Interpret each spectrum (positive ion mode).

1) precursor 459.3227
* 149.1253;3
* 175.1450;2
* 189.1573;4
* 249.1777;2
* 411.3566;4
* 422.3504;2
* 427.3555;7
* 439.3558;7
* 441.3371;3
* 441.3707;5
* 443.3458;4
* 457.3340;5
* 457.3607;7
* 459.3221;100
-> Ion formula probably C30H44NaO2+. Another ion of the same compound would help confirm this. Eluted at 345 s.

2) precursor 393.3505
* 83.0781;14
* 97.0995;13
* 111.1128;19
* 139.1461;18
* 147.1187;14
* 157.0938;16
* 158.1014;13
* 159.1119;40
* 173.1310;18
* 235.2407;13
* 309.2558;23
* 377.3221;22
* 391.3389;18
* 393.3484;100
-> The ion is C29H45+. A better scan would help confirm this. Eluted at 345 s.

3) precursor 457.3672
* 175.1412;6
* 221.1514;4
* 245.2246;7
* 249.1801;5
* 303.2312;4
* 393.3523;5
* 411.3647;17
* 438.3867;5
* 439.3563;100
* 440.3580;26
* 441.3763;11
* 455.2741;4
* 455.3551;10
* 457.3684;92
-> Ion C30H49O3+, likely [M+H]+ of C30H48O3; structure open. (p = 0.82). Eluted at 345 s.
Assigned peaks: 457.3684 = C30H49O3+ precursor; 439.3563 = C30H47O2+; 411.3647 = C29H47O+; 393.3523 = C29H45+; 245.2246 = C18H29+

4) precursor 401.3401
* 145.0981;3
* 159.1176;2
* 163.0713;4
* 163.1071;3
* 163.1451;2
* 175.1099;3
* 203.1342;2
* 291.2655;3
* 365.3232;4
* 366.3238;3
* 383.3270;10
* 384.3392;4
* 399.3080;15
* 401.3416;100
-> Ion formula probably C27H45O2+. Eluted at 347 s.

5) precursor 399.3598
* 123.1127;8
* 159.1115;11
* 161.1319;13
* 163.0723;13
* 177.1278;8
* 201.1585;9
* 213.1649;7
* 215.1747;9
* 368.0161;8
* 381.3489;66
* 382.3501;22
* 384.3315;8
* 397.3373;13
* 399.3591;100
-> The ion is C28H47O+. A better scan would help confirm this. Eluted at 350 s.

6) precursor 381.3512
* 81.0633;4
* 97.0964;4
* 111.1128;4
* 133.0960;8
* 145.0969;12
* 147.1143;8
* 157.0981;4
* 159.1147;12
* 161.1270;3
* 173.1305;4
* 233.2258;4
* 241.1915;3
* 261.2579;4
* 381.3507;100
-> The ion is C28H45+. Eluted at 351 s.

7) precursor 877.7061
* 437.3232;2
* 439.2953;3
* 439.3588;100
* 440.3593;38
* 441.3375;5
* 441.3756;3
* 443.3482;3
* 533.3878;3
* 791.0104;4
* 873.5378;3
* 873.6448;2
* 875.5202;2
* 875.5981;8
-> Ion formula probably C60H93O4+. Another ion of the same compound would help confirm this. (p = 0.80). Eluted at 352 s.
Assigned peaks: 441.3375 = C29H45O3+; 439.3588 = C30H47O2+

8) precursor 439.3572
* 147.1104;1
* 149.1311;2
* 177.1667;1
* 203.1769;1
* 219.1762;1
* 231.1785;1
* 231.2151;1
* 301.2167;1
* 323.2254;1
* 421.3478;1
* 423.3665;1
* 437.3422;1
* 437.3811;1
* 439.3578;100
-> Ion formula probably C30H47O2+. Eluted at 353 s.

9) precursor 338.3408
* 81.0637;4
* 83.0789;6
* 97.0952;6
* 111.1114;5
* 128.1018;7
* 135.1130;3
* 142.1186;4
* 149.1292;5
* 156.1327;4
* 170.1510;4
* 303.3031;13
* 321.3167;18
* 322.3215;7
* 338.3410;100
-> Tentatively the lipid FA 22:1 amide (C22H43NO, [M+H]+). Eluted at 354 s.

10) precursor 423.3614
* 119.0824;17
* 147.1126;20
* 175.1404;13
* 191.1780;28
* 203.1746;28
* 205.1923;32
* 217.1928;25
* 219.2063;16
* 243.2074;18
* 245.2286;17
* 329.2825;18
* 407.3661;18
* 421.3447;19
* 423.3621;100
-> The ion is C30H47O+. Eluted at 356 s.

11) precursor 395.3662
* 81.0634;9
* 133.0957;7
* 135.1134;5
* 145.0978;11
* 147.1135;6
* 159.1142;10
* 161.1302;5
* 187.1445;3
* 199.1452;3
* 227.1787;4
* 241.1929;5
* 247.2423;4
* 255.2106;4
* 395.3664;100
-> Ion formula probably C29H47+. Eluted at 358 s.

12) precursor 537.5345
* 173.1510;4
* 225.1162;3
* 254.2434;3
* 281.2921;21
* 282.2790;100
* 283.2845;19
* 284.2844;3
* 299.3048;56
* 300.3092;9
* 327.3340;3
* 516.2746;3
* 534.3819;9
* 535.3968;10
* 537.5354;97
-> Tentatively N-[2-(hexadecanoylamino)ethyl]hexadecanamide, CCCCCCCCCCCCCCCC(=O)NCCNC(=O)CCCCCCCCCCCCCCC or a related isomer (C34H68N2O2, [M+H]+). Class: Fatty Acyls. (p = 0.64). Eluted at 360 s.
Assigned peaks: 537.5354 = C34H69N2O2+ precursor; 299.3048 = C18H39N2O+; 282.2790 = C18H36NO+; 281.2921 = C18H37N2+; 173.1510 = C10H21O2+
Possible structures for C34H68N2O2 [M+H]+ (probability): 0.64 N-[2-(hexadecanoylamino)ethyl]hexadecanamide, CCCCCCCCCCCCCCCC(=O)NCCNC(=O)CCCCCCCCCCCCCCC; 0.36 something else

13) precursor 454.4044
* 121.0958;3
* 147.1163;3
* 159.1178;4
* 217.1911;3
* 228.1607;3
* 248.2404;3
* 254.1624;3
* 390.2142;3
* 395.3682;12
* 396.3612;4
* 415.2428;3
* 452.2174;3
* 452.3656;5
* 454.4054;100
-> Ion formula probably C31H52NO+. Another ion of the same compound would help confirm this. Eluted at 360 s.

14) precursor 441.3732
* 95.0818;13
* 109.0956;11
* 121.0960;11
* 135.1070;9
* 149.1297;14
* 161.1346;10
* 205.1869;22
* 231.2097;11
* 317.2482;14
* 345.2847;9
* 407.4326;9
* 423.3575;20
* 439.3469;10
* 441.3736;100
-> Ion formula probably C30H49O2+. Eluted at 362 s.

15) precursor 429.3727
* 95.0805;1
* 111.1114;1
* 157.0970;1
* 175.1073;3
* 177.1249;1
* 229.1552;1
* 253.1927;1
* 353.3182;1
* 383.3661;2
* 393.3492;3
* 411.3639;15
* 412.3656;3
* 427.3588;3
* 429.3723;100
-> Ion C29H49O2+, likely [M+H]+ of C29H48O2; structure open. (p = 0.75). Eluted at 364 s.
Assigned peaks: 429.3723 = C29H49O2+ precursor; 411.3639 = C29H47O+; 393.3492 = C29H45+; 383.3661 = C28H47+; 353.3182 = C26H41+; 229.1552 = C16H21O+; 177.1249 = C12H17O+
Possible structures for C29H48O2 [M+H]+ (probability): 0.12 CCC(CCC(C)C1CCC2C3C(=O)C=C4CC(O)CCC4(C)C3CCC12C)C(C)C; 0.08 CCC(CCC(C)C1CCC2C3C(C=O)=C4CC(O)CCC4(C)C3CCC12C)C(C)C; 0.04 Stigmastane-3,6-dione, CCC(CCC(C)C1CCC2C3CC(=O)C4CC(=O)CCC4(C)C3CCC12C)C(C)C; 0.76 something else

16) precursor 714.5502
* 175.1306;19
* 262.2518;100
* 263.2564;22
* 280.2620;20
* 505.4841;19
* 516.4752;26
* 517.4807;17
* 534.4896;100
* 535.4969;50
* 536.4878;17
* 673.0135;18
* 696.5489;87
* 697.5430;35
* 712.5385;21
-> Tentatively the lipid HexCer 34:2;O3 (C40H75NO9, [M+H]+). (p = 0.56). Eluted at 365 s.
Assigned peaks: 534.4896 = C34H64NO3+; 517.4807 = C31H65O5+; 516.4752 = C34H62NO2+; 280.2620 = C18H34NO+; 262.2518 = C18H32N+; 175.1306 = C9H19O3+

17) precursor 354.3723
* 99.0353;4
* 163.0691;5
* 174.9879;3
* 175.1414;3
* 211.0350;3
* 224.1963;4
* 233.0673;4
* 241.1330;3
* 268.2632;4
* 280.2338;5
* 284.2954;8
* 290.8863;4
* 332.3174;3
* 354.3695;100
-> Ion formula probably C23H48NO+. A better scan would help confirm this. Eluted at 369 s.

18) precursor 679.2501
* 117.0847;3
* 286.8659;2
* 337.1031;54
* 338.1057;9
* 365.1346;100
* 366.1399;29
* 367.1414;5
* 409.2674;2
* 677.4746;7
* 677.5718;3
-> Formula candidates: C38H40NaO10+ (74% of fragment height). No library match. Eluted at 369 s.

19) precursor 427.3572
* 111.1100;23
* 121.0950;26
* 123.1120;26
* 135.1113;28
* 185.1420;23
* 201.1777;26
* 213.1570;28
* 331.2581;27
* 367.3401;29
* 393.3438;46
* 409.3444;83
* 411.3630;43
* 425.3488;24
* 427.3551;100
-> Precursor loses H2O to 409.3444. Low-mass fragments fit 121.0950 C4H13N2O2+. No formula scored well. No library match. Eluted at 373 s.

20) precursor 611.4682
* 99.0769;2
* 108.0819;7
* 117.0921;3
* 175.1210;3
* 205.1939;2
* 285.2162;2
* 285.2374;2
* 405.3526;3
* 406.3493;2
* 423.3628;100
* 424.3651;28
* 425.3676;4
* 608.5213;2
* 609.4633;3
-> Ion C39H63O5+, likely [M+H]+ of C39H62O5; structure open. Class: Prenol lipids. A better scan would help confirm this. (p = 0.81). Eluted at 374 s.
Assigned peaks: 423.3628 = C30H47O+

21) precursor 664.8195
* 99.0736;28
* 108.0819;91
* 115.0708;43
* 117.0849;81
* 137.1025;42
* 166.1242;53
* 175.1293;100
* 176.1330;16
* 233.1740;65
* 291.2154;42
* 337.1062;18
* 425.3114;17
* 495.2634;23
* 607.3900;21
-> Low-mass fragments fit 108.0819 C7H10N+. No formula scored well. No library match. Eluted at 374 s.

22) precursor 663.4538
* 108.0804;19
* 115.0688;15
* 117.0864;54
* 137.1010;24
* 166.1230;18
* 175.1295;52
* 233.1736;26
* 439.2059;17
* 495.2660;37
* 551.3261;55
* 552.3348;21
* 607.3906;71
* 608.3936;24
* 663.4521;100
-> Tentatively Tris(2,4-di-tert-butylphenyl)phosphate, CC(C)(C)c1ccc(OP(=O)(Oc2ccc(C(C)(C)C)cc2C(C)(C)C)Oc2ccc(C(C)(C)C)cc2C(C)(C)C)c(C(C)(C)C)c1 or a related isomer (C42H63O4P, [M+H]+). A better scan would help confirm this. (p = 0.54). Eluted at 380 s.
Assigned peaks: 663.4521 = C42H64O4P+ precursor; 607.3906 = C38H56O4P+; 551.3261 = C34H48O4P+; 495.2660 = C30H40O4P+; 439.2059 = C26H32O4P+
Possible structures for C42H63O4P [M+H]+ (probability): 0.46 Tris(2,4-di-tert-butylphenyl)phosphate, CC(C)(C)c1ccc(OP(=O)(Oc2ccc(C(C)(C)C)cc2C(C)(C)C)Oc2ccc(C(C)(C)C)cc2C(C)(C)C)c(C(C)(C)C)c1; 0.05 tris(2,6-ditert-butylphenyl) phosphate, CC(C)(C)c1cccc(C(C)(C)C)c1OP(=O)(Oc1c(C(C)(C)C)cccc1C(C)(C)C)Oc1c(C(C)(C)C)cccc1C(C)(C)C; 0.49 something else

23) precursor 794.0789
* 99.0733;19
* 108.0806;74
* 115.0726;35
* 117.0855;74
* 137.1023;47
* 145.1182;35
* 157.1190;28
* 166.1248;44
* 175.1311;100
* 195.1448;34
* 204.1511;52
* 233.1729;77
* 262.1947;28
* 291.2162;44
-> Low-mass fragments fit 108.0806 C7H10N+. No formula scored well. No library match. Eluted at 380 s.

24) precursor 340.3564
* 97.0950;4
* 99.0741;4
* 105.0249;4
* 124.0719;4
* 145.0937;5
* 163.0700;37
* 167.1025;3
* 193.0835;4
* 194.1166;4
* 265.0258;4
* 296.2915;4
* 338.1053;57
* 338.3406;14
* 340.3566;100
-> Ion formula probably C22H46NO+. A better scan would help confirm this. Eluted at 380 s.

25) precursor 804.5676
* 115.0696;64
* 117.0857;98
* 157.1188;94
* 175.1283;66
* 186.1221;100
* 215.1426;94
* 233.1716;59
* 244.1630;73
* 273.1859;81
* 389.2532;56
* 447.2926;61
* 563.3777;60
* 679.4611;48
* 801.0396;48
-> Ion formula probably C45H79N3O7P+. Another ion of the same compound would help confirm this. (p = 0.63). Eluted at 381 s.
Assigned peaks: 679.4611 = C39H68O7P+; 273.1859 = C18H25O2+; 244.1630 = C11H22N3O3+; 215.1426 = C15H19O+; 186.1221 = C8H16N3O2+

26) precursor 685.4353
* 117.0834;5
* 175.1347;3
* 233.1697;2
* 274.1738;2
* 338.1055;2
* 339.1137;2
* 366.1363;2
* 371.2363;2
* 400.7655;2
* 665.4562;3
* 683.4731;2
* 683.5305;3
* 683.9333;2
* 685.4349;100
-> The ion is C42H63NaO4P+. Another ion of the same compound would help confirm this. Eluted at 382 s.

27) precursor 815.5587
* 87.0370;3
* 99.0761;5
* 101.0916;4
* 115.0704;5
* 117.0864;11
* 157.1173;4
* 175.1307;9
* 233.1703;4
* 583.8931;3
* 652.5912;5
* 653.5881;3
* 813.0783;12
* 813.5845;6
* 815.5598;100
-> Ion formula probably C46H81NaO8P+. Another ion of the same compound would help confirm this. Eluted at 384 s.

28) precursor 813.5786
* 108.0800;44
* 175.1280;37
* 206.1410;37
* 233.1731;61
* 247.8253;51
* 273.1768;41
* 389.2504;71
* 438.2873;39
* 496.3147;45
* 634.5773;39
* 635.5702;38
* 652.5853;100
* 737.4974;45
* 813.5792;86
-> Ion formula probably C47H83NaO7P+. Another ion of the same compound would help confirm this. Eluted at 384 s.

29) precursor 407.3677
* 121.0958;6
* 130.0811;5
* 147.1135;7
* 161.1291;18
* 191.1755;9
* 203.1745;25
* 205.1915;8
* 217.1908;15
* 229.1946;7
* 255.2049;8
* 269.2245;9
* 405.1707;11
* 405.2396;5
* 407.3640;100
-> The ion is C30H47+. A better scan would help confirm this. Eluted at 385 s.

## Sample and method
Organism: Homo sapiens
Instrument: maXis
Clinical group: healthy
Material: skin
Title: DrugMetabolism
